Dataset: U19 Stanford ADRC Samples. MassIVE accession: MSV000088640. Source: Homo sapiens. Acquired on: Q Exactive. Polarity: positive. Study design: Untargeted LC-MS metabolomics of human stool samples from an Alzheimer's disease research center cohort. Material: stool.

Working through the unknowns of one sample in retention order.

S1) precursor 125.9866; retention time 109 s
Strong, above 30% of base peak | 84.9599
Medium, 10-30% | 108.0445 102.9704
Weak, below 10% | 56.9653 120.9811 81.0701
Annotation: Reads as calcium adduct ion (CaC3H4NO2+).

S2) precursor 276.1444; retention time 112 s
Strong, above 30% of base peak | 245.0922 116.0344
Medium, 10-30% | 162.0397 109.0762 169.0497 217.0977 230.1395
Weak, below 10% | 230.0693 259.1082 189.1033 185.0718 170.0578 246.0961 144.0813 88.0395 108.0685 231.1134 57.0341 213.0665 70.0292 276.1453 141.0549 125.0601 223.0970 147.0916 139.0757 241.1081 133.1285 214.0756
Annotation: Tentative composition C12H22NO6+. This scan alone may not settle the call. Some main peaks are unassigned, so the spectrum may be mixed.

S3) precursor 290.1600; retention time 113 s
Strong, above 30% of base peak | 130.0503 [C5H8NO3+] 176.0557 [C6H10NO5+]
Medium, 10-30% | 130.0865 [C6H12NO2+] 132.0297 [C4H6NO4+]
Weak, below 10% | 86.0238 [C3H4NO2+] 84.0810 [C5H10N+] 255.1231 [C13H19O5+] 223.0943 84.0445 [C4H6NO+] 131.0534 163.0391 237.1606 74.0603 142.1596 290.1604 [C13H24NO6+ precursor] 237.0476 114.0189 244.1536 137.0237 115.0220 122.1145
Annotation: Likely formula C13H23NO6 ([M+H]+, ion C13H24NO6+). Likely class: Carboxylic acids and derivatives.

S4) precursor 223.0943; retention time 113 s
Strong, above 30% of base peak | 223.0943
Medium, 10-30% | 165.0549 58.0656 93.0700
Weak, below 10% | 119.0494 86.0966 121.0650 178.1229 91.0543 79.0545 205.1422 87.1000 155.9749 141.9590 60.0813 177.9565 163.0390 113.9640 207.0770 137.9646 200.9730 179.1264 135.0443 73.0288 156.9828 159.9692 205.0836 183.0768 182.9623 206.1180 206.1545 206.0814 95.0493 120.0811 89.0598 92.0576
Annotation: Fragments with one fitting formula: 93.0700 C7H9+, 86.0966 C5H12N+, 79.0545 C6H7+, 73.0288 C3H5O2+, 60.0813 C3H10N+, 58.0656 C3H8N+. Often a marker: 86.0966 (leucine or isoleucine immonium); isomers are possible.

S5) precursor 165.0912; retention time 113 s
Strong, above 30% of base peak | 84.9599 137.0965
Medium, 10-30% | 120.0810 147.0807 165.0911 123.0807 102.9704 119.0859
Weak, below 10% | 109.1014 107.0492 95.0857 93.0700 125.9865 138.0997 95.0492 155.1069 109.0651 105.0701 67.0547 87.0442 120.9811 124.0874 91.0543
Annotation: Mass differences fit H2O to 147.0807, CO to 137.0965, C2H2O to 123.0807, CH2O2 to 119.0859. Fragments with one fitting formula: 137.0965 C9H13O+, 123.0807 C8H11O+, 120.0810 C8H10N+, 119.0859 C9H11+, 109.1014 C8H13+, 107.0492 C7H7O+, 95.0857 C7H11+, 93.0700 C7H9+. Often a marker: 120.0810 (phenylalanine immonium); isomers are possible.

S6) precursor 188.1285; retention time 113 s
Strong, above 30% of base peak | 74.0240 [C2H4NO2+] 115.1120 [C7H15O+ (*CC(=O)CCCCC)] 142.1230 [C8H16NO+]
Medium, 10-30% | 99.0805 [C6H11O+ (*C(=O)CCCCC)] 71.0859 [C5H11+ (*CCCCC)] 97.1013 [C7H13+] 123.0807 [C8H11O+]
Weak, below 10% | 55.0548 [C4H7+] 125.0964 [C8H13O+] 81.0700 [C6H9+] 111.0807 [C7H11O+] 95.0857 [C7H11+] 124.0839 188.1287 [C9H18NO3+ precursor] 151.0755
Annotation: Likely 2-amino-4-oxononanoic acid, CCCCCC(=O)CC(N)C(=O)O (C9H17NO3, [M+H]+). Likely class: Carboxylic acids and derivatives.
Structure candidates for C9H17NO3 [M+H]+, most likely first: 2-amino-4-oxononanoic acid, CCCCCC(=O)CC(N)C(=O)O 70% | not listed 30%

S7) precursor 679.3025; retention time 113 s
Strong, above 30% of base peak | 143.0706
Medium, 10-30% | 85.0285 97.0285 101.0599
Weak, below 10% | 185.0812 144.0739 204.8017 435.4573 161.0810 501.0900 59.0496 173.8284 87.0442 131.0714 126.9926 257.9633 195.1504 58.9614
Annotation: Fragments with one fitting formula: 161.0810 C7H13O4+, 143.0706 C7H11O3+, 101.0599 C5H9O2+, 97.0285 C5H5O2+, 87.0442 C4H7O2+, 85.0285 C4H5O2+, 59.0496 C3H7O+.

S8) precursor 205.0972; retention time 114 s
Strong, above 30% of base peak | 205.0975 [C11H13N2O2+ precursor] 123.0806 [C8H11O+]
Medium, 10-30% | 151.0755 [C9H11O2+] 169.0862 190.0740 [C10H10N2O2+•] 187.0967 141.0912 81.0700 [C6H9+] 109.0650 [C7H9O+] 188.0709 [C11H10NO2+] 95.0857 [C7H11+]
Weak, below 10% | 146.0604 [C9H8NO+] 79.0545 [C6H7+] 124.0842 90.9766 152.0788 105.0700 [C8H9+] 191.0775 189.1124 170.0894 86.0966 189.0748 107.0856 [C8H11+] 147.0803 [C10H11O+] 128.9509 125.0966 144.0813 142.0948 100.0757 101.0599 149.0961 76.0761 67.0546 99.0807 163.1123 159.0913
Annotation: Likely formula C11H12N2O2 ([M+H]+, ion C11H13N2O2+).

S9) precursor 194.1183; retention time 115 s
Strong, above 30% of base peak | 194.1180 [C11H16NO2+ precursor] 135.0444 [C8H7O2+]
Medium, 10-30% | 89.0598 137.1075 58.0656 [C3H8N+]
Weak, below 10% | 133.0863 73.0287 [C3H5O2+] 170.9731 107.0856 [C8H11+] 149.0597 [C9H9O2+] 136.0477 87.0442 [C4H7O2+] 107.0705 95.0491 [C6H7O+] 150.0919 [C9H12NO+] 154.1227 149.9613 126.9720 172.9774 149.0963 [C10H13O+] 135.0806 [C9H11O+] 107.0492 [C7H7O+] 109.9587 137.0967 [C9H13O+] 111.0807 [C7H11O+] 182.1670 57.0704
Annotation: Tentative composition C11H16NO2+.
Structure candidates for C11H16NO2 [M]+, most likely first: (3-carboxyphenyl)methyl-trimethylazanium, C[N+](C)(C)Cc1cccc(C(=O)O)c1 30% | (4-carboxyphenyl)methyl-trimethylazanium, C[N+](C)(C)Cc1ccc(C(=O)O)cc1 5% | not listed 65%

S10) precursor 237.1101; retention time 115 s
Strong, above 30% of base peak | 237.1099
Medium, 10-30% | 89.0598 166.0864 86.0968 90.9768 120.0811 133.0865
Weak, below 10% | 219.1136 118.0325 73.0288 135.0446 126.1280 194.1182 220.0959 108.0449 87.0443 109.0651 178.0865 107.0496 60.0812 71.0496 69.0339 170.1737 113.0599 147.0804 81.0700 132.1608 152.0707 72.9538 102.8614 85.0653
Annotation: Fragments with one fitting formula: 133.0865 C6H13O3+, 120.0811 C8H10N+, 113.0599 C6H9O2+, 109.0651 C7H9O+, 89.0598 C4H9O2+, 87.0443 C4H7O2+, 86.0968 C5H12N+, 85.0653 C5H9O+, 81.0700 C6H9+, 73.0288 C3H5O2+, 71.0496 C4H7O+, 69.0339 C4H5O+, 60.0812 C3H10N+. Often a marker: 133.0865 (polyethylene glycol unit), 120.0811 (phenylalanine immonium), 89.0598 (polyethylene glycol unit); isomers are possible.

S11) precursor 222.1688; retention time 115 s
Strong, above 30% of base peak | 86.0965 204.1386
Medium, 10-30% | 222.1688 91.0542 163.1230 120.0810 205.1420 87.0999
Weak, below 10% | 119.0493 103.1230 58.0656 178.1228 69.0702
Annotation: Likely formula C13H20N2O ([M+H]+, ion C13H21N2O+). Likely class: Benzene and substituted derivatives. What was isolated is the M+1 isotope of that ion.

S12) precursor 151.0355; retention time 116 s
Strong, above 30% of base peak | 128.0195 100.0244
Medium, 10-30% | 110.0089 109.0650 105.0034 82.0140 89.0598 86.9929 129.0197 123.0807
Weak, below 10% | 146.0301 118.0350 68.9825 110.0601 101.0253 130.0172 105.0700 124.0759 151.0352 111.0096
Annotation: Reads as magnesium adduct ion (MgC5H7N2O2+).

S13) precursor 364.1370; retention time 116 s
Strong, above 30% of base peak | 364.1368 [C16H23NNaO7+ precursor]
Medium, 10-30% | 171.1018 [C9H15O3+]
Weak, below 10% | 91.8909 84.0809 [C5H10N+] 338.2834 132.8474 90.9768 86.0966 [C5H12N+] 125.0487 94.0626 [C4H9NNa+] 93.0700 [C7H9+] 60.0128
Annotation: Tentative composition C16H23NNaO7+. This ion alone may not settle the call.

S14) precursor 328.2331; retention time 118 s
Strong, above 30% of base peak | 89.0598 [C4H9O2+] 283.1753 [C12H27O7+] 133.0862 [C6H13O3+]
Medium, 10-30% | 262.0106 310.0147 177.1124 [C8H17O4+] 103.0391 [C4H7O3+] 234.0165 261.0078 284.1783 235.0086 233.0131
Weak, below 10% | 166.0497 311.0086 263.0038 87.0442 [C4H7O2+] 84.0810 144.0812 187.1443 167.1068 [C10H15O2+] 287.2651 120.0448 161.8702 194.8191 86.0966 269.0920 142.9366 95.0780 69.0284 62.0735
Annotation: [M+NH4]+ of C14H30O7; best candidate, uncertain: CCOCCOCCOCCOCCOCCOCCO.
Structure candidates for C14H30O7 [M+NH4]+, most likely first: CCOCCOCCOCCOCCOCCOCCO 57% | not listed 43%

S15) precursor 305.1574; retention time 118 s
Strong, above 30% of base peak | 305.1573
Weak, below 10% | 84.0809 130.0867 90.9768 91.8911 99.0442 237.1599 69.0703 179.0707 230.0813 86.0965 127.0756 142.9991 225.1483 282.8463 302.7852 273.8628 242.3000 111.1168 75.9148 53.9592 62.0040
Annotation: Fragments with one fitting formula: 130.0867 C6H12NO2+, 127.0756 C7H11O2+, 111.1168 C8H15+, 99.0442 C5H7O2+, 86.0965 C5H12N+, 84.0809 C5H10N+, 69.0703 C5H9+. Often a marker: 86.0965 (leucine or isoleucine immonium), 84.0809 (lysine or pipecolate immonium); isomers are possible.
